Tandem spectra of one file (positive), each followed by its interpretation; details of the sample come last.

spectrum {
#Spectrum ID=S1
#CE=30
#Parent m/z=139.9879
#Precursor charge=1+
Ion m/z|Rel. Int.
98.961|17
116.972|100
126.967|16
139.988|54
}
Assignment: Reads as inorganic or metal-containing ion. Confidence 0.80. Retention time: 271 s.

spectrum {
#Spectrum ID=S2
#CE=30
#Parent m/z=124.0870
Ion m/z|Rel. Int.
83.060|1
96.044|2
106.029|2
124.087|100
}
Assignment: The ion is C6H10N3+. A better scan would help confirm this. Retention time: 270 s.

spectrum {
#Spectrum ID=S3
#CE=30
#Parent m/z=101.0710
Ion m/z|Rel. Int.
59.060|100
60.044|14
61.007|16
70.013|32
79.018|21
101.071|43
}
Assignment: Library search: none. Formula: undetermined. Mass differences fit C2H2O to 59.060. Small ions: 60.044 C2H6NO+, 59.060 C2H7N2+. The spectrum may be mixed. Retention time: 269 s.

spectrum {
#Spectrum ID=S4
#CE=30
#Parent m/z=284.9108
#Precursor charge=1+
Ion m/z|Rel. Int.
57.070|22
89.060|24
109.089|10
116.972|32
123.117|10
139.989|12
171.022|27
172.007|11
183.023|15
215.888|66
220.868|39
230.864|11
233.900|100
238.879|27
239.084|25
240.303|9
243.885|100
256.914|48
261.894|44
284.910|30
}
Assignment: Reads as inorganic or metal-containing ion. Confidence 0.80. Retention time: 271 s.

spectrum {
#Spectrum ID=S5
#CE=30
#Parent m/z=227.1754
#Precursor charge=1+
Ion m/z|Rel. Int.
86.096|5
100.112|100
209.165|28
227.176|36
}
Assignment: [M+H]+ of C12H22N2O2; best candidate, uncertain: 1,8-diazacyclotetradecane-2,7-dione, O=C1CCCCC(=O)NCCCCCCN1. Confidence 0.53. Retention time: 271 s.
Annotated peaks: 86.096: C5H12N+ | 100.112: C6H14N+ | 209.165: C12H21N2O+ (H2O lost) | 227.176: precursor
Possible structures for C12H22N2O2 [M+H]+ (probability): 1,8-diazacyclotetradecane-2,7-dione, O=C1CCCCC(=O)NCCCCCCN1, p=53% | not listed, p=47%

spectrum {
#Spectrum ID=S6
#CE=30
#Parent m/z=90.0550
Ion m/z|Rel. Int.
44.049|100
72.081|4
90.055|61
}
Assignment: C3H8NO2+; most likely C3H7NO2 as [M+H]+. No structure assigned. Confidence 0.77. The spectrum may be mixed. Retention time: 270 s.
Annotated peaks: 44.049: C2H6N+ (CH2O2 lost) | 90.055: precursor
Possible structures for C3H7NO2 [M+H]+ (probability): Sarcosine, CNCC(=O)O, p=34% | not listed, p=66%

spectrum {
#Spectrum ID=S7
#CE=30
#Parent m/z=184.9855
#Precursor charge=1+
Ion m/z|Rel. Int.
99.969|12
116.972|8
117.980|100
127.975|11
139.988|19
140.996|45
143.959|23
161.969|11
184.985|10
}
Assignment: Reads as inorganic or metal-containing ion. Confidence 0.80. Retention time: 270 s.

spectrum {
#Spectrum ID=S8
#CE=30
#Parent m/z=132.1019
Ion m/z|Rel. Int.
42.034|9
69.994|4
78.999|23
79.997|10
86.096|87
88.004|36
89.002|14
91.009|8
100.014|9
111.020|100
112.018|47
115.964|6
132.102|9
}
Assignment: The ion is C6H14NO2+. A better scan would help confirm this. Some main peaks are unassigned, so the spectrum may be mixed. The spectrum may be mixed. Retention time: 269 s.

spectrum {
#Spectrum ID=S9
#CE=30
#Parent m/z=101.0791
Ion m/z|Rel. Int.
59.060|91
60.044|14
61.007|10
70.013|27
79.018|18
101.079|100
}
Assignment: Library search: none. Formula: undetermined. The spectrum may be mixed. Retention time: 270 s.

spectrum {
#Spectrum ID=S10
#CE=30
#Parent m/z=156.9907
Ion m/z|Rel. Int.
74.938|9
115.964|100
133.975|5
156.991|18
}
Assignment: Reads as inorganic or metal-containing ion. Confidence 0.80. Retention time: 271 s.

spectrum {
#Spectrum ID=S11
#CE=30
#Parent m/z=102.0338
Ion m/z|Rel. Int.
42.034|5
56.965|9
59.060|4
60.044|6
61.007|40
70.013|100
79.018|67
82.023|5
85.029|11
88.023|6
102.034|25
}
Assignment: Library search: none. Formula: undetermined. Retention time: 270 s.

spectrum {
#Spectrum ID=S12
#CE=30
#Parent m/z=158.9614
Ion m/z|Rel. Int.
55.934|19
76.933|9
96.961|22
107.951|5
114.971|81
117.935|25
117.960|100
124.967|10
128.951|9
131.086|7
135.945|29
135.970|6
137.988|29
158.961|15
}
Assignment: Reads as inorganic or metal-containing ion. Confidence 0.80. Retention time: 269 s.

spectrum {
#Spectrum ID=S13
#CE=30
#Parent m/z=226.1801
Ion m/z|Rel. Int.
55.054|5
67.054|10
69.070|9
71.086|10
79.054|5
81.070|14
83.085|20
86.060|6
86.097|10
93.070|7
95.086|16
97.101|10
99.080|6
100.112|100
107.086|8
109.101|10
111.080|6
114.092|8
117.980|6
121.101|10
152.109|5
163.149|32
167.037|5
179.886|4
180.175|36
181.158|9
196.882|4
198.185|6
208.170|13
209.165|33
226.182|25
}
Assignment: Tentative composition C13H24NO2+. Confidence 0.55. Retention time: 271 s.
Annotated peaks: 55.054: C4H7+ | 67.054: C5H7+ | 69.070: C5H9+ | 71.086: C5H11+ | 79.054: C6H7+ | 81.070: C6H9+ | 83.085: C6H11+ | 86.060: C4H8NO+ | 86.097: C5H12N+ | 93.070: C7H9+ | 95.086: C7H11+ | 97.101: C7H13+ | 99.080: C6H11O+ | 100.112: C6H14N+ | 107.086: C8H11+ | 109.101: C8H13+ | 111.080: C7H11O+ | 114.092: C6H12NO+ | 121.101: C9H13+ | 163.149: C12H19+ (CH5NO2 lost) | 180.175: C12H22N+ (CH2O2 lost) | 181.158: C12H21O+ (CH3NO lost) | 198.185: C12H24NO+ (CO lost) | 208.170: C13H22NO+ (H2O lost) | 226.182: precursor

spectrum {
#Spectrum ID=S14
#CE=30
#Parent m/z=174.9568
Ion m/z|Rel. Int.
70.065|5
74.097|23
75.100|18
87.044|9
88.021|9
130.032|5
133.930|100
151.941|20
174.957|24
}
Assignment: Reads as inorganic or metal-containing ion. Confidence 0.80. Retention time: 269 s.

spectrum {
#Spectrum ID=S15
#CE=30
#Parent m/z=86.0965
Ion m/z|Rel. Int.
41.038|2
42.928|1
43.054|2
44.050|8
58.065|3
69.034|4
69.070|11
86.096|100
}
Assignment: C5H12N+; most likely C5H11N as [M+H]+. No structure assigned. Confidence 0.77. Retention time: 269 s.
Annotated peaks: 41.038: C3H5+ (C2H7N lost) | 43.054: C3H7+ (C2H5N lost) | 44.050: C2H6N+ (C3H6 lost) | 58.065: C3H8N+ (C2H4 lost) | 69.070: C5H9+ (NH3 lost) | 86.096: precursor

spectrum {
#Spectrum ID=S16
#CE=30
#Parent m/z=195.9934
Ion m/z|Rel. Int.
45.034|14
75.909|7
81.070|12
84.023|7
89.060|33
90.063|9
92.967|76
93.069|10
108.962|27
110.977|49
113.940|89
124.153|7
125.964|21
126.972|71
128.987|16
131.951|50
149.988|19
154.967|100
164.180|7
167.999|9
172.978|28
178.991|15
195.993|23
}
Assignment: Reads as inorganic or metal-containing ion. Confidence 0.80. Retention time: 270 s.

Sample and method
Organism: Lacticaseibacillus casei
Mass spectrometer: Thermo Orbitrap Exploris 120
Sample: time: 2 hours; method: positive ion mode, reversed phase; material: bacterial cells; dose: 1.5 mM; treatment: hydrogen peroxide oxidative stress; medium: MRS; genotype: wild type
Study: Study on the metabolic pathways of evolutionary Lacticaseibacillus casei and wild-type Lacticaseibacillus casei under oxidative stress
